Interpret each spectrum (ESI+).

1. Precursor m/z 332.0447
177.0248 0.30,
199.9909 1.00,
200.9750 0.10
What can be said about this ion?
No confident match or formula. tR 0.3 min.

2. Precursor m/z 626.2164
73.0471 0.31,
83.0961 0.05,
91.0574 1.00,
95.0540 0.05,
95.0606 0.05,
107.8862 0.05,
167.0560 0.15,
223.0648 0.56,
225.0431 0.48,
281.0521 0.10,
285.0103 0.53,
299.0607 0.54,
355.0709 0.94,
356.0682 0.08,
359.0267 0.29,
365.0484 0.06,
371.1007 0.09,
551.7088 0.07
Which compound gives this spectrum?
Reads as siloxane background ion. tR 9.8 min.

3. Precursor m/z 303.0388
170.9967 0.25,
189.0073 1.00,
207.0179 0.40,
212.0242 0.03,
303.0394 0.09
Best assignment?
Precursor loses C5H8O4 to 170.9967. Formula candidates: C8H17O8P2+ (score 0.40, explains 90%). tR 0.5 min.

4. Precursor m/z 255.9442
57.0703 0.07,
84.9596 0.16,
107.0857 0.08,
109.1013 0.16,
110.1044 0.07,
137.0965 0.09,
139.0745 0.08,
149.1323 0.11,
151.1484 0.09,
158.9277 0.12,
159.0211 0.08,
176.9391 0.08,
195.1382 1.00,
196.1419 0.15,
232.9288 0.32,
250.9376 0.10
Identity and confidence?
Reads as inorganic or metal-containing ion. tR 4.8 min.

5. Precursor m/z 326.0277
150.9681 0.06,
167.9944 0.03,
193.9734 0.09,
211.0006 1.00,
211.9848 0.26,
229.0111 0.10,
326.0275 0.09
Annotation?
[M+Na]+ of C14H9NO7, probably O=C(ON1C(=O)CCC1=O)c1cc2ccc(O)cc2oc1=O. tR 0.3 min.
Chance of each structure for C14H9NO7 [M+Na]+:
  O=C(ON1C(=O)CCC1=O)c1cc2ccc(O)cc2oc1=O (0.72)
  none of these (0.28)
Annotated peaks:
  229.0111 C10H6NaO5+
  326.0275 C14H9NNaO7+ (precursor)

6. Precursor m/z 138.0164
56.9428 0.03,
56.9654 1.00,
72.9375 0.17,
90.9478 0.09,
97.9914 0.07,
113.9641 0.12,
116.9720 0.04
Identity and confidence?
Reads as inorganic or metal-containing ion. tR 0.3 min.

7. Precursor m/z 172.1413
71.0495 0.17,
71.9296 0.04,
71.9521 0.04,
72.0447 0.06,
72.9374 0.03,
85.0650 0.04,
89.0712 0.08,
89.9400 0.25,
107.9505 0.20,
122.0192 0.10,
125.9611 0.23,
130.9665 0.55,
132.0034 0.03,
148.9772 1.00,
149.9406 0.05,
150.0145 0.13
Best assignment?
Composition C10H19O2+; not identified further. What was isolated is the M+1 isotope of that ion. tR 2.4 min.

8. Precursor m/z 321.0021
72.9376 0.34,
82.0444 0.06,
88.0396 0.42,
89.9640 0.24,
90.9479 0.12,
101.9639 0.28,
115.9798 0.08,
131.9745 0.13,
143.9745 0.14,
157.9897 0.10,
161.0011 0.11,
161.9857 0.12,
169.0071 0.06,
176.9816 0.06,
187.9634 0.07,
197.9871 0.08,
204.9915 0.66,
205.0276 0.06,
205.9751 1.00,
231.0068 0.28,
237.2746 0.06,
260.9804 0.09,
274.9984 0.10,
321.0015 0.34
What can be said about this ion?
Formula candidates: C9H9N2O9S+ (score 0.45, explains 79%). tR 0.3 min.

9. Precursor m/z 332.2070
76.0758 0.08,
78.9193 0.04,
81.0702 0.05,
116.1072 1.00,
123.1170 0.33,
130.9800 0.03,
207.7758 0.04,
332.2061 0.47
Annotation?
Formula candidates: C16H30NO6+ (score 0.79, explains 78%). Under C16H30NO6+: fragments: 123.1170 C9H15+, 116.1072 C6H14NO+, 81.0702 C6H9+, 76.0758 C3H10NO+. tR 0.7 min.

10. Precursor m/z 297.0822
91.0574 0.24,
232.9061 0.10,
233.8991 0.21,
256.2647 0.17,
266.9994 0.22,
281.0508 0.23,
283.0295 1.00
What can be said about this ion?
Probably not a sample metabolite as such: iron adduct ion, FeC10H25O4S+. tR 9.5 min.

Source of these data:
MS platform: Q Exactive
Run type: standard
Material: Sigma chemical standard mixture
Method: C18 reversed-phase UHPLC, Q Exactive, LC-MS/MS
Study: ONR - Primary - Standards
Keywords: metabolomics, ONR, SEED, Standards
